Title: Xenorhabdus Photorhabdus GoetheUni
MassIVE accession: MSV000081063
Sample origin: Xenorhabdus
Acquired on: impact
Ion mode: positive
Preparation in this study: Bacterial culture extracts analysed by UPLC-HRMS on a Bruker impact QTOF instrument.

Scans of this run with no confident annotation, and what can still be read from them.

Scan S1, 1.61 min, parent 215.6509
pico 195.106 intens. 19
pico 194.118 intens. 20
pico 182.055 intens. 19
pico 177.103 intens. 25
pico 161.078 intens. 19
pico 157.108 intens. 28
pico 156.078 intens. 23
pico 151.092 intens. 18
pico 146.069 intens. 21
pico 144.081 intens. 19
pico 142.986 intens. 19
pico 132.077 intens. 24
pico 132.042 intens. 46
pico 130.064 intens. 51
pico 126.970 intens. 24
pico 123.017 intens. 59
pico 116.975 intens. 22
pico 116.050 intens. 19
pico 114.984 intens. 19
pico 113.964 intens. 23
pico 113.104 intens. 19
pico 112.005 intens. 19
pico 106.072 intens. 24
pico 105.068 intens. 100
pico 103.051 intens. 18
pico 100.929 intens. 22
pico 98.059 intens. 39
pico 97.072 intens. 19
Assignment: Unassigned.

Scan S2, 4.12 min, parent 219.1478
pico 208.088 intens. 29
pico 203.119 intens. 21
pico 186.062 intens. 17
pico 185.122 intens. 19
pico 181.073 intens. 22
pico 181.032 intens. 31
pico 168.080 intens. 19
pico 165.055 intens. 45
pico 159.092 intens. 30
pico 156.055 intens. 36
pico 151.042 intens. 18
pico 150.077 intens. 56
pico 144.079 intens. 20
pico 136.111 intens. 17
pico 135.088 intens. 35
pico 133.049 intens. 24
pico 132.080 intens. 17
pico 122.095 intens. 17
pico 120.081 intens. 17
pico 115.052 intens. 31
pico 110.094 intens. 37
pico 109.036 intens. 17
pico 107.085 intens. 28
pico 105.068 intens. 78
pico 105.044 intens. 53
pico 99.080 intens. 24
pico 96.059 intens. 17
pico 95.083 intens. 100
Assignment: Candidate ion formulas, none certain: C13H19N2O+, score 0.37. By mass alone: 107.085 C8H11+.

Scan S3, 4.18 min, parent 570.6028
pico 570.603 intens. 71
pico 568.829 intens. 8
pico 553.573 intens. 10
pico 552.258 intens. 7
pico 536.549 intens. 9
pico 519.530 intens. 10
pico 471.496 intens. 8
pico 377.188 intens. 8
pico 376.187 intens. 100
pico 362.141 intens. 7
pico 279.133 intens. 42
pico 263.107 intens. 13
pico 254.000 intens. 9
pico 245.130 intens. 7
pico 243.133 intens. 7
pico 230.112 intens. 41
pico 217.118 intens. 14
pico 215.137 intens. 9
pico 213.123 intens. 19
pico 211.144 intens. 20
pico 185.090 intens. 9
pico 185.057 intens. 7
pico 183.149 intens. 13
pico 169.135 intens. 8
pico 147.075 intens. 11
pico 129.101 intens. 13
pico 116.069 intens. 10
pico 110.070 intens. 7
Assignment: By mass alone: 116.069 C5H10NO2+.

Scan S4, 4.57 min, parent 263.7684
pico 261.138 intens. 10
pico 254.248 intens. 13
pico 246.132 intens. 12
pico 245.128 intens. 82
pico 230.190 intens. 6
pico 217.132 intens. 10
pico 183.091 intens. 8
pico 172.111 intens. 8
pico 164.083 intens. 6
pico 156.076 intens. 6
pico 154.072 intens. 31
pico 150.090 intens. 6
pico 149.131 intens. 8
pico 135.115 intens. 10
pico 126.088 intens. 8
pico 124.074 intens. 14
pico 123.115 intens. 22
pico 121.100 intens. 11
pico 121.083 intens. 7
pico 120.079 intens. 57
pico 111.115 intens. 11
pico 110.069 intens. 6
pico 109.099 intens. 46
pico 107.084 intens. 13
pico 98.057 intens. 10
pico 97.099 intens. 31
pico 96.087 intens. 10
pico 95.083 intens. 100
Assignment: Unknown.

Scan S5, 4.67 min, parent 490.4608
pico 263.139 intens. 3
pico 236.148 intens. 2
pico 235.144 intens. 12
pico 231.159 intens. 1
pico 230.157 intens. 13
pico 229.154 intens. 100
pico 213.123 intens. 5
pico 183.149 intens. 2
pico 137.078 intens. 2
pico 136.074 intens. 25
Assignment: Candidate ion formulas, none certain: C32H60NO2+, score 0.79. Under C32H60NO2+: peaks explained: 229.154 C16H21O+, 136.074 C8H10NO+.

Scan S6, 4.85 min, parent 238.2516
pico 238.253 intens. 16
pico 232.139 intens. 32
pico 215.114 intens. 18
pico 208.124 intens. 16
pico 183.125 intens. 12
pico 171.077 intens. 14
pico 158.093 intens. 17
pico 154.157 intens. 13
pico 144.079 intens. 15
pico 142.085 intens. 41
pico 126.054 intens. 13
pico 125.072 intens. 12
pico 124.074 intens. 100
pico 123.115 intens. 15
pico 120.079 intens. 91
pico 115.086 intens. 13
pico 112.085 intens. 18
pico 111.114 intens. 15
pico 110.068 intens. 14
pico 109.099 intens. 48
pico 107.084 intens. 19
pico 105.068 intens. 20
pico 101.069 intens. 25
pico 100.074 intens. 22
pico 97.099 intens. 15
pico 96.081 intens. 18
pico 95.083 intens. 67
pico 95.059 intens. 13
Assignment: By mass alone: 154.157 C10H20N+, 111.114 C8H15+, 97.099 C7H13+, 96.081 C6H10N+.

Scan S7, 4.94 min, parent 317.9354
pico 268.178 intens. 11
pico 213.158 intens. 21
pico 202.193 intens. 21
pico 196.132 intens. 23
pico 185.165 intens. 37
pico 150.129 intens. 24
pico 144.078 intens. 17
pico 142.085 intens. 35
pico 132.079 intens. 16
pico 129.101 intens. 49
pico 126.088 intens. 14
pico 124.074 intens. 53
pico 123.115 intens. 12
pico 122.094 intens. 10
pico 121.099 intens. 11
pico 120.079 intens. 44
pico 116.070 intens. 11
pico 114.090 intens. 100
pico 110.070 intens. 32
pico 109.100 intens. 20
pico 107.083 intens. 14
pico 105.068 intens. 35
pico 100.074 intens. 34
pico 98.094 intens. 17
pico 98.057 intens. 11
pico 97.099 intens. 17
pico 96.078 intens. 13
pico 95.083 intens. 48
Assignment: By mass alone: 116.070 C5H10NO2+, 98.094 C6H12N+, 97.099 C7H13+.

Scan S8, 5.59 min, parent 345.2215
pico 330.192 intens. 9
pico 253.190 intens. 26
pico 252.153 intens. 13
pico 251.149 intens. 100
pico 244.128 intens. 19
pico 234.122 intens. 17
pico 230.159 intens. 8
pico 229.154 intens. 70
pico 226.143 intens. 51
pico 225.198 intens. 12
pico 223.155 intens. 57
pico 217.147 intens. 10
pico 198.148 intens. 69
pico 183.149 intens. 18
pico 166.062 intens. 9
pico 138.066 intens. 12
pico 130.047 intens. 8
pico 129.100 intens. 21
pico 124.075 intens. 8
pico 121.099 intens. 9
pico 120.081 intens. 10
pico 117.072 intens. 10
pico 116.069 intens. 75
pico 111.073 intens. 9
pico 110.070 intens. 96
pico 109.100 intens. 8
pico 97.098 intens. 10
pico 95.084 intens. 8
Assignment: By mass alone: 116.069 C5H10NO2+.

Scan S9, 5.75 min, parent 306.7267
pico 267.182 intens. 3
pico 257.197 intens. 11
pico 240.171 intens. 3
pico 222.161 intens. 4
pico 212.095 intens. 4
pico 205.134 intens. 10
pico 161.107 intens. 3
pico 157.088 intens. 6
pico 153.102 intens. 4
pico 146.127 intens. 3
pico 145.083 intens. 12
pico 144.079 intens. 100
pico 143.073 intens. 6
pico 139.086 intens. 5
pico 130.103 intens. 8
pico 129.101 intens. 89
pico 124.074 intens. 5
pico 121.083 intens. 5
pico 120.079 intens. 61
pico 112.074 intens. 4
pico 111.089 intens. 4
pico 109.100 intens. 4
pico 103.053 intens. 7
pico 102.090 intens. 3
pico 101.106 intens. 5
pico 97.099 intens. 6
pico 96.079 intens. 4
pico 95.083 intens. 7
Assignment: By mass alone: 101.106 C5H13N2+, 97.099 C7H13+.

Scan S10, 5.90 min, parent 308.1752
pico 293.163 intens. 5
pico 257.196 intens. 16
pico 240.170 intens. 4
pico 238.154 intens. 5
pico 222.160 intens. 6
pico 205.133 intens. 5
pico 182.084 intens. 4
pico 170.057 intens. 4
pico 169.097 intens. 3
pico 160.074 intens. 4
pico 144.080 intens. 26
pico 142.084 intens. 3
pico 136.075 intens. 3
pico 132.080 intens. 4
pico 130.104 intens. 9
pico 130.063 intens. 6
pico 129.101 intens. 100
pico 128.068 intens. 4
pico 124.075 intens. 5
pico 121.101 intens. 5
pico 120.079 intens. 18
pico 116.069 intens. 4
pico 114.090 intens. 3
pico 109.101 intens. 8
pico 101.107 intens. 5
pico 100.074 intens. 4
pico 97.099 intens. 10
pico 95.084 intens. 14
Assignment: Ion C19H22N3O+, likely [M+H]+ of C19H21N3O; structure open. This scan alone may not settle the call.
Ranked candidates for C19H21N3O [M+H]+: 2-amino-N-[2-(1H-indol-3-yl)ethyl]-3-phenylpropanamide, NC(Cc1ccccc1)C(=O)NCCc1c[nH]c2ccccc12 (in silico) 15%; not listed 85%
Peaks: 240.170: C17H22N+ loss of C2N2O; 205.133: C12H17N2O+ loss of C7H5N; 144.080: C10H10N+ loss of C9H12N2O; 132.080: C9H10N+ loss of C10H12N2O; 130.063: C9H8N+ loss of C10H14N2O; 129.101: C6H13N2O+ loss of C13H9N; 124.075: C7H10NO+ loss of C12H12N2; 121.101: C9H13+ loss of C10H9N3O; 120.079: C8H10N+ loss of C11H12N2O; 109.101: C8H13+ loss of C11H9N3O; 101.107: C5H13N2+; 100.074: C5H10NO+; 97.099: C7H13+; 95.084: C7H11+

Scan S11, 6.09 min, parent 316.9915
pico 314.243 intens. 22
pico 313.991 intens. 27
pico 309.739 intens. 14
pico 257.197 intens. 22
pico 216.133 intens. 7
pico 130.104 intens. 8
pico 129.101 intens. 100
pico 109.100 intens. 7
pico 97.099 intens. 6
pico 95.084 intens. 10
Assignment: By mass alone: 109.100 C8H13+, 97.099 C7H13+.

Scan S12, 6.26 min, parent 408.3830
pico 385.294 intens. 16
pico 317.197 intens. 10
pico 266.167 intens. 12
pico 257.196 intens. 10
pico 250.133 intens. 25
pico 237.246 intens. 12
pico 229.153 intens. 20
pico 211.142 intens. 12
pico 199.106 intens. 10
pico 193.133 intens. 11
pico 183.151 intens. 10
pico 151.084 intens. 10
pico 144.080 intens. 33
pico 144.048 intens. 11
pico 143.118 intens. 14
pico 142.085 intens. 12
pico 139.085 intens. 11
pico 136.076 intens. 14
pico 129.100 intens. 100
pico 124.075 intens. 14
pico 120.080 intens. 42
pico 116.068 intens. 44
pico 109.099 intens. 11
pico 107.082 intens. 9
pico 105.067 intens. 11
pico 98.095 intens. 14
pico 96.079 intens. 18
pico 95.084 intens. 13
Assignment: By mass alone: 144.080 C10H10N+, 116.068 C5H10NO2+, 98.095 C6H12N+.

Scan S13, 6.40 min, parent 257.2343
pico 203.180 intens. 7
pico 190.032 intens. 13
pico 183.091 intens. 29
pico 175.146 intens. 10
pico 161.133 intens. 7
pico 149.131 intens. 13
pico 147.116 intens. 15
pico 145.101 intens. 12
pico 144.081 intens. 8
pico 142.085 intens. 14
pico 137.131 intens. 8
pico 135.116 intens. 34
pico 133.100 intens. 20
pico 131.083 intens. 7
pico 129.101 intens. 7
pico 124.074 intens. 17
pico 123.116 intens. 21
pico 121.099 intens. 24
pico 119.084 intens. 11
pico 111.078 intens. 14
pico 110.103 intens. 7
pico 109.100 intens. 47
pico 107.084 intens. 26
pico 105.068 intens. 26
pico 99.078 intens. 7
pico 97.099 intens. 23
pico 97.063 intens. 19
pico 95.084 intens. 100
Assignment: Unknown.

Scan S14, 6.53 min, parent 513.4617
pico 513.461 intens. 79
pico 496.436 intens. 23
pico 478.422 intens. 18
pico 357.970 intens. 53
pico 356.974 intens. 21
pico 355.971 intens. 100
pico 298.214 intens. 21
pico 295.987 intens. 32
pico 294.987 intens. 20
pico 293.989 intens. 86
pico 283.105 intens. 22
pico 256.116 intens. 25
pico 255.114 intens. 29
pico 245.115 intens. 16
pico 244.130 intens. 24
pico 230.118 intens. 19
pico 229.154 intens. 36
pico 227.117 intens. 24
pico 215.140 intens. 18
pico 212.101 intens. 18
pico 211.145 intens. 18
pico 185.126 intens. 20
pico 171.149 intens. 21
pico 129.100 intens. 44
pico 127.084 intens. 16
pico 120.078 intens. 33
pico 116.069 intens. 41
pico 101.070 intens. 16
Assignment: Neutral losses: H2O + NH3 to 478.422. By mass alone: 116.069 C5H10NO2+, 101.070 C4H9N2O+.

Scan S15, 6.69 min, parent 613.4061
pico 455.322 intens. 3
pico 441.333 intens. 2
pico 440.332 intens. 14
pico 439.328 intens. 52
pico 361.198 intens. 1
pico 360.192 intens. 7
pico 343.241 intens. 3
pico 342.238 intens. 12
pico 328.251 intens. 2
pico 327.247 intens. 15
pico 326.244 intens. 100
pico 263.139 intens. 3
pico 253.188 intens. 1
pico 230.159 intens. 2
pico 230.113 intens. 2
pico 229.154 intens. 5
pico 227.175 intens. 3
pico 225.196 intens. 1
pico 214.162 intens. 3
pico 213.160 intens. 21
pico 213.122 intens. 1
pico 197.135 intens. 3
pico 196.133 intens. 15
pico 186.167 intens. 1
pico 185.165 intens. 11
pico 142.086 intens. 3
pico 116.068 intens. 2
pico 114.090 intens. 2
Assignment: Ion formula probably C33H53N6O5+.
Ranked candidates for C33H52N6O5 [M+H]+: CNC(C(=O)NC(C(=O)N(C)C(C(=O)N(C)C(C(=O)NCC(=O)c1c[nH]c2ccccc12)C(C)C)C(C)C)C(C)C)C(C)C (in silico) 12%; not listed 88%
Peaks: 360.192: C19H26N3O4+; 196.133: C11H18NO2+; 185.165: C10H21N2O+

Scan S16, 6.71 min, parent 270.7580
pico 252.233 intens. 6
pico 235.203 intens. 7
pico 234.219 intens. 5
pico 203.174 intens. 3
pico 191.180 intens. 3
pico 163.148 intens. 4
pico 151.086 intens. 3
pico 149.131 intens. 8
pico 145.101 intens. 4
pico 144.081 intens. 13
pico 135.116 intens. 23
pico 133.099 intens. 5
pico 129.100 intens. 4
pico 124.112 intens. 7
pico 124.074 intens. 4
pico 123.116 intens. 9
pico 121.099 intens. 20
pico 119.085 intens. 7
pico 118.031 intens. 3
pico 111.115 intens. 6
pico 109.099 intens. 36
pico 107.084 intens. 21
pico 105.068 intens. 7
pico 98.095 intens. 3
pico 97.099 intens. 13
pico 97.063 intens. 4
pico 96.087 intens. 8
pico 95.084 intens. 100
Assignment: Not annotated.

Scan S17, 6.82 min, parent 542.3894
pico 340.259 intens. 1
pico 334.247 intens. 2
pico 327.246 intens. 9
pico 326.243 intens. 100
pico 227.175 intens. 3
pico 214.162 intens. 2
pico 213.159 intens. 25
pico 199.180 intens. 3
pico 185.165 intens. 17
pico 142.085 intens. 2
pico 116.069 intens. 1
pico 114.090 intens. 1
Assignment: Ion C27H52N5O6+, likely [M+H]+ of C27H51N5O6; structure open. This scan alone may not settle the call.
Peaks: 326.243: C17H32N3O3+; 185.165: C10H21N2O+

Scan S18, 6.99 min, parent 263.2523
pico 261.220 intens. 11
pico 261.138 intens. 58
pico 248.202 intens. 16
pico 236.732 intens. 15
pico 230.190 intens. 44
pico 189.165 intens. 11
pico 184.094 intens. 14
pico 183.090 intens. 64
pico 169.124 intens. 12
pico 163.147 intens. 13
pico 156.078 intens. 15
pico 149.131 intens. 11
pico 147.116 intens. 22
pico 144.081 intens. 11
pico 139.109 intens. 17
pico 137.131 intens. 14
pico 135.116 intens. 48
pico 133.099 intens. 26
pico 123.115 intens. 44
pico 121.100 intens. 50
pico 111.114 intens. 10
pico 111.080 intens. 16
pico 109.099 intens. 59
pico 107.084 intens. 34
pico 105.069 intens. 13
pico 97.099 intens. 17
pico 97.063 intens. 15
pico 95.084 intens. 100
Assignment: Not annotated.

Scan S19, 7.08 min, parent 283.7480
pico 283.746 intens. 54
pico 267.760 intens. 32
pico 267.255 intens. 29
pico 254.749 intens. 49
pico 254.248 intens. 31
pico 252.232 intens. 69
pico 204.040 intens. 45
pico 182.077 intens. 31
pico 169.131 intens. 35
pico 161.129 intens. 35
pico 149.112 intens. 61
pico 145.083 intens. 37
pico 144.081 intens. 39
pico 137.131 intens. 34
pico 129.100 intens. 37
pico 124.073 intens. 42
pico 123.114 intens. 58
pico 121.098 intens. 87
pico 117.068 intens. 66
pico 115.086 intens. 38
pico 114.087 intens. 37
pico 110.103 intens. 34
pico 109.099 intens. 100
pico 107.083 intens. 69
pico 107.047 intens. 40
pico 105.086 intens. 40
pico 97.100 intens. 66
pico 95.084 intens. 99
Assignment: Not annotated.
